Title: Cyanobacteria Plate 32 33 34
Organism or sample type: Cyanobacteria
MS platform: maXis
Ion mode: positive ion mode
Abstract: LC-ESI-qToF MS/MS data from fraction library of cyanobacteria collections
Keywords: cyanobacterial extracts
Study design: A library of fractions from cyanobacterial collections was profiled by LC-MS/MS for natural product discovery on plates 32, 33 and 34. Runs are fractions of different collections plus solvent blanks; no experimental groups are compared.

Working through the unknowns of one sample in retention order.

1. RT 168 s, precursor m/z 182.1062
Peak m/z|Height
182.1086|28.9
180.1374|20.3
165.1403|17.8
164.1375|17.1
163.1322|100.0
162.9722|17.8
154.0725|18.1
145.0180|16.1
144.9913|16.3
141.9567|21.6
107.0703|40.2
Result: No formula scored well. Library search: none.

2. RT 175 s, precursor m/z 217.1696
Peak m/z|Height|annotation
217.1701|100.0|C14H21N2+ (precursor)
202.1461|10.3|C13H18N2+•
200.1469|7.4|
179.1046|5.2|
158.0780|7.2|
148.0962|5.2|
147.0911|20.7|C9H11N2+ (loss of C5H10)
146.0826|17.7|
146.0076|8.5|
145.0790|11.8|
144.0804|32.8|C10H10N+ (loss of C4H11N)
132.0683|17.1|C8H8N2+•
130.0643|22.9|C9H8N+ (loss of C5H13N)
121.1052|5.8|
Result: Ion C14H21N2+, likely [M+H]+ of C14H20N2; structure open. Likely class: Indoles and derivatives.

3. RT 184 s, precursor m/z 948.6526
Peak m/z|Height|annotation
932.6280|16.8|C52H88N2O12+•
931.6213|28.5|C52H87N2O12+ (loss of NH3)
488.2965|32.0|
483.3402|22.1|
467.3202|27.1|
466.3143|82.4|
449.3086|15.8|C23H45O8+
448.3044|24.6|
431.2963|18.2|
430.2944|92.0|C26H40NO4+
413.2856|31.7|
412.2851|100.0|C26H38NO3+
338.2561|11.1|
337.2514|39.7|C24H33O+
Result: [2M+NH4]+ of C26H43NO6; a weak lead is glycocholic acid, CC(CCC(=O)NCC(=O)O)C1CCC2C3C(O)CC4CC(O)CCC4(C)C3CC(O)C12C or something close to it. Likely class: Steroids and steroid derivatives. This ion alone may not settle the call.
